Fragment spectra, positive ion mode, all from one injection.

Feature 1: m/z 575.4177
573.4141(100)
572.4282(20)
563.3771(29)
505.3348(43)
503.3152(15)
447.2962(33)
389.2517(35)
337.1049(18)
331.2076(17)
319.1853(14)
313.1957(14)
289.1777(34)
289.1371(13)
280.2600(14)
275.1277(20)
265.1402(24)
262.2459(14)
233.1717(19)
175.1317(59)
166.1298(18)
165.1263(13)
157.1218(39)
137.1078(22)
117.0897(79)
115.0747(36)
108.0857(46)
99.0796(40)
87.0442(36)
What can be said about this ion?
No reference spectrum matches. Formula: undetermined. Low-mass fragments fit 137.1078 C8H13N2+, 87.0442 C4H7O2+. Eluted at 10.3 min.

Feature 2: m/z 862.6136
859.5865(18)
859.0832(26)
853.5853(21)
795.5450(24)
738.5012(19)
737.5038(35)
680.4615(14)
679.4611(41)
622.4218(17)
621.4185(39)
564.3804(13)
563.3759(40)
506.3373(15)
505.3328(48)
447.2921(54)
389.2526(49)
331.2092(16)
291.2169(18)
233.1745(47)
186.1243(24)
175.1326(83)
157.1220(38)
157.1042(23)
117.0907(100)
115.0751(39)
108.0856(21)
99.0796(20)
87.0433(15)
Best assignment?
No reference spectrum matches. Formula: undetermined. Low-mass fragments fit 87.0433 C4H7O2+. Eluted at 10.3 min.

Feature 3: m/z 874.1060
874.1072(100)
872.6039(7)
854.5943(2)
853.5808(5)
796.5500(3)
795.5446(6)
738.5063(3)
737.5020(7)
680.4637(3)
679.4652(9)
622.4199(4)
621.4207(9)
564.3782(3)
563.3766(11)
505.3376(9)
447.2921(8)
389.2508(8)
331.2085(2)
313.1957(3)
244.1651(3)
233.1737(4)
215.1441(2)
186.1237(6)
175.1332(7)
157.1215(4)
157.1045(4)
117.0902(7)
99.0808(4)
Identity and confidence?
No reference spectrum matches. Formula: undetermined. Low-mass fragments fit 99.0808 C6H11O+. Eluted at 10.3 min.

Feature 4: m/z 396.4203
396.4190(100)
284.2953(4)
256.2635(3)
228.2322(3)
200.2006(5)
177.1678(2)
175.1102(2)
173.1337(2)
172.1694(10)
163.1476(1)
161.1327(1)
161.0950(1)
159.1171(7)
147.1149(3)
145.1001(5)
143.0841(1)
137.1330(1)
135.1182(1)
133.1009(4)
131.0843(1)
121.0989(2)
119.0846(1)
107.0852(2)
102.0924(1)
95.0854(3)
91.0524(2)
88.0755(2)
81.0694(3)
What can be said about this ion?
Tentative composition C26H54NO+. Eluted at 10.3 min.

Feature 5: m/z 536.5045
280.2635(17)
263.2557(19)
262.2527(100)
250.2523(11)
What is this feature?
A weak lead: Cer 34:2;O2, C34H65NO3, [M+H]+. Confidence 0.54. Eluted at 10.4 min.
Peak assignments: 280.2635 C18H34NO+; 262.2527 C18H32N+; 250.2523 C17H32N+

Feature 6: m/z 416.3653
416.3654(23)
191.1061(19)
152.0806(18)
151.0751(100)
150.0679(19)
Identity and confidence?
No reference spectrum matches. Candidate ion formulas, none certain: C24H51NO2P+, score 0.11. Eluted at 10.4 min.

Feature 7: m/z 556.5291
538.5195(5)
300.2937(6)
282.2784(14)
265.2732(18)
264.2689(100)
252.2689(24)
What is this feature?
A weak lead: Cer 34:0;O3, C34H69NO4, [M+H]+. Confidence 0.59. Eluted at 10.5 min.
Peak assignments: 538.5195 C34H68NO3+; 282.2784 C18H36NO+; 264.2689 C18H34N+; 252.2689 C17H34N+

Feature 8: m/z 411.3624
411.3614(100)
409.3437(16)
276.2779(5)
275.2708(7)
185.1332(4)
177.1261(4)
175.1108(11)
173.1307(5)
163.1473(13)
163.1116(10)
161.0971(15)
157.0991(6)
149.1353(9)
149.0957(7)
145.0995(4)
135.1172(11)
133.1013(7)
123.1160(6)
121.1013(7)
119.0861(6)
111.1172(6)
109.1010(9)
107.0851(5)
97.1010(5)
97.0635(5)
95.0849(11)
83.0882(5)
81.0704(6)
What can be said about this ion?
Likely formula C29H46O ([M+H]+, ion C29H47O+). Class: Steroids and steroid derivatives. Confidence 0.82. Eluted at 10.5 min.
Ranked candidates for C29H46O [M+H]+: Stigmasta-4,6-dien-3-one, CCC(CCC(C)C1CCC2C3C=CC4=CC(=O)CCC4(C)C3CCC12C)C(C)C, p=0.39; Stigmasta-3,5-dien-7-one, CCC(CCC(C)C1CCC2C3C(=O)C=C4C=CCCC4(C)C3CCC12C)C(C)C, p=0.07; other, p=0.54
Peak assignments: 411.3614 C29H47O+ (precursor); 185.1332 C14H17+; 177.1261 C12H17O+; 175.1108 C12H15O+; 163.1473 C12H19+; 163.1116 C11H15O+; 149.0957 C10H13O+; 135.1172 C10H15+; 133.1013 C10H13+; 123.1160 C9H15+; 121.1013 C9H13+; 119.0861 C9H11+; 111.1172 C8H15+; 109.1010 C8H13+; 107.0851 C8H11+; 97.1010 C7H13+; 95.0849 C7H11+; 81.0704 C6H9+

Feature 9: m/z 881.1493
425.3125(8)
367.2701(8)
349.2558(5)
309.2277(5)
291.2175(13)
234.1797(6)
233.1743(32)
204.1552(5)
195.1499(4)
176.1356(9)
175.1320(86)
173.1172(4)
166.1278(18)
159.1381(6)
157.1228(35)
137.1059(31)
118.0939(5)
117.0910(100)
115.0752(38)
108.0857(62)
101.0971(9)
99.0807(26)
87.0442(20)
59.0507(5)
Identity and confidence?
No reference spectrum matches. Formula: undetermined. Low-mass fragments fit 159.1381 C9H19O2+, 157.1228 C9H17O2+, 99.0807 C6H11O+, 87.0442 C4H7O2+. Eluted at 10.5 min.

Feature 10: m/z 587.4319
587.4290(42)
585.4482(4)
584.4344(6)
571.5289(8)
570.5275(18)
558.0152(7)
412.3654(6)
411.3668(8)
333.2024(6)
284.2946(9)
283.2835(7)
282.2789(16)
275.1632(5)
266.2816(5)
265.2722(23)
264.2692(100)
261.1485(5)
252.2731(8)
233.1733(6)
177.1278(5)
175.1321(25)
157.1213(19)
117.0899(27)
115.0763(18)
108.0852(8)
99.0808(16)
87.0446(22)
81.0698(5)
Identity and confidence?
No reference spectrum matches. Formula: undetermined. Low-mass fragments fit 115.0763 C6H11O2+, 99.0808 C6H11O+, 87.0446 C4H7O2+, 81.0698 C6H9+. Eluted at 10.6 min.

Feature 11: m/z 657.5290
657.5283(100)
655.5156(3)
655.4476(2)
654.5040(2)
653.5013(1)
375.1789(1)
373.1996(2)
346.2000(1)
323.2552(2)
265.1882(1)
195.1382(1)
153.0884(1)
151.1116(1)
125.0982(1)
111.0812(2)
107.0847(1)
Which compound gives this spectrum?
Ion formula C36H74NaO8+; adduct and structure open. This ion alone may not settle the call. Eluted at 10.6 min.

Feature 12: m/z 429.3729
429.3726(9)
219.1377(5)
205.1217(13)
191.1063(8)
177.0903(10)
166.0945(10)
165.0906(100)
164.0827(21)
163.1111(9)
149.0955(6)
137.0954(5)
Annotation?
Likely formula C29H48O2 ([M+H]+, ion C29H49O2+). Class: Prenol lipids. Confidence 0.74. Eluted at 10.6 min.
Ranked candidates for C29H48O2 [M+H]+: C=C(C)CCCC(C)CCCC(C)CCCC1(C)CCc2c(C)c(O)c(C)c(C)c2O1, p=0.30; C=C(C)C(CCC(C)CCCC(C)C)CCC1(C)CCc2c(C)c(O)c(C)c(C)c2O1, p=0.03; other, p=0.67
Peak assignments: 429.3726 C29H49O2+ (precursor); 219.1377 C14H19O2+; 205.1217 C13H17O2+; 191.1063 C12H15O2+; 177.0903 C11H13O2+; 165.0906 C10H13O2+; 164.0827 C10H12O2+•; 163.1111 C11H15O+; 149.0955 C10H13O+; 137.0954 C9H13O+

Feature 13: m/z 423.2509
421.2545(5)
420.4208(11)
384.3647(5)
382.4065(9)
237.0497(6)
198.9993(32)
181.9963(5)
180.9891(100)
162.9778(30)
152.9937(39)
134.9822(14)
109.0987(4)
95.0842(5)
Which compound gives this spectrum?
Tentative composition C20H40O7P+. This ion alone may not settle the call. Confidence 0.71. Eluted at 10.7 min.
Peak assignments: 198.9993 C4H8O7P+; 180.9891 C4H6O6P+; 152.9937 C3H6O5P+

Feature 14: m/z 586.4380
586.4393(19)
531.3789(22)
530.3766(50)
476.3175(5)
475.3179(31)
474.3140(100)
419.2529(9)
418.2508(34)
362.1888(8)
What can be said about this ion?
Likely formula C36H60NO3P ([M+H]+, ion C36H61NO3P+). Class: Benzene and substituted derivatives. Confidence 0.82. Eluted at 10.7 min.
Ranked candidates for C36H60NO3P [M+H]+: CCCCN(CCCC)P(=O)(Oc1ccc(C(C)(C)C)cc1C(C)(C)C)Oc1ccc(C(C)(C)C)cc1C(C)(C)C (in silico), p=0.11; CC(C)(C)c1cc(C(C)(C)C)c(OP(N)(=O)Oc2c(C(C)(C)C)cc(C(C)(C)C)cc2C(C)(C)C)c(C(C)(C)C)c1 (in silico), p=0.03; other, p=0.86
Peak assignments: 586.4393 C36H61NO3P+ (precursor); 530.3766 C32H53NO3P+; 474.3140 C28H45NO3P+; 418.2508 C24H37NO3P+; 362.1888 C20H29NO3P+

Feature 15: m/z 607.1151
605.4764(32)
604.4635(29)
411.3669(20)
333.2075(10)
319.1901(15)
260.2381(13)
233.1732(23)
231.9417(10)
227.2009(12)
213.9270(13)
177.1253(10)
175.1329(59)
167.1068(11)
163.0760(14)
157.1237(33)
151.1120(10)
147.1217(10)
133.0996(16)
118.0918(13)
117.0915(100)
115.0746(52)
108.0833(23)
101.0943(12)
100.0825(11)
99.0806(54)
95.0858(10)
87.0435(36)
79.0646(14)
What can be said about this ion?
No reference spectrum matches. Formula: undetermined. Low-mass fragments fit 151.1120 C10H15O+, 117.0915 C6H13O2+, 99.0806 C6H11O+, 95.0858 C7H11+, 87.0435 C4H7O2+. Eluted at 10.8 min.

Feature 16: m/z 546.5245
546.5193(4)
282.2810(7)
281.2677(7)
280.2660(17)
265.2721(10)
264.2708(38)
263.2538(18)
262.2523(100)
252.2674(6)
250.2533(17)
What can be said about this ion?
Likely formula C36H69NO3 ([M+H-H2O]+, ion C36H68NO2+). Class: Sphingolipids. This scan alone may not settle the call. Confidence 0.92. Eluted at 10.9 min.
Peak assignments: 546.5193 C36H68NO2+ (precursor); 262.2523 C18H32N+; 252.2674 C17H34N+; 250.2533 C17H32N+

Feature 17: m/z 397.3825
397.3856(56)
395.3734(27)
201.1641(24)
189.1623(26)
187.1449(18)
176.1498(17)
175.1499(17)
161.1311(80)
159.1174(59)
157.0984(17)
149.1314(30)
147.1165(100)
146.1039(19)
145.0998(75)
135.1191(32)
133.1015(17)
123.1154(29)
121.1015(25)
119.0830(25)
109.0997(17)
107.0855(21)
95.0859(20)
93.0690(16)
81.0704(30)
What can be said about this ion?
Tentative composition C29H49+. This scan alone may not settle the call. Eluted at 11.0 min.

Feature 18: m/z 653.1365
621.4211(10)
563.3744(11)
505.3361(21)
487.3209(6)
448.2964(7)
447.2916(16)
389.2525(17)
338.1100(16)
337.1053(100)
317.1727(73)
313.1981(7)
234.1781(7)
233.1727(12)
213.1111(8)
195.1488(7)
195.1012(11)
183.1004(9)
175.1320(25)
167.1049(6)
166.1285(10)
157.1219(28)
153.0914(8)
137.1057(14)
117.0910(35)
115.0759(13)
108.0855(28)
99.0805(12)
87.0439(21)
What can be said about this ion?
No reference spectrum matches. Candidate ion formulas, none certain: C28H29O18+, score 0.48. Low-mass fragments fit 115.0759 C6H11O2+, 87.0439 C4H7O2+. Eluted at 11.2 min.

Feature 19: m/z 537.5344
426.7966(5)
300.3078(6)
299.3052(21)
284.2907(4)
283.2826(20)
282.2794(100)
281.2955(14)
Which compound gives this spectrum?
[M+H]+ of C34H68N2O2; a weak lead is N-[2-(hexadecanoylamino)ethyl]hexadecanamide, CCCCCCCCCCCCCCCC(=O)NCCNC(=O)CCCCCCCCCCCCCCC or something close to it. Class: Fatty Acyls. Confidence 0.66. Eluted at 11.3 min.
Ranked candidates for C34H68N2O2 [M+H]+: N-[2-(hexadecanoylamino)ethyl]hexadecanamide, CCCCCCCCCCCCCCCC(=O)NCCNC(=O)CCCCCCCCCCCCCCC, p=0.66; other, p=0.34
Peak assignments: 299.3052 C18H39N2O+; 282.2794 C18H36NO+; 281.2955 C18H37N2+

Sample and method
Sample origin: Homo sapiens
Instrument: maXis
Preparation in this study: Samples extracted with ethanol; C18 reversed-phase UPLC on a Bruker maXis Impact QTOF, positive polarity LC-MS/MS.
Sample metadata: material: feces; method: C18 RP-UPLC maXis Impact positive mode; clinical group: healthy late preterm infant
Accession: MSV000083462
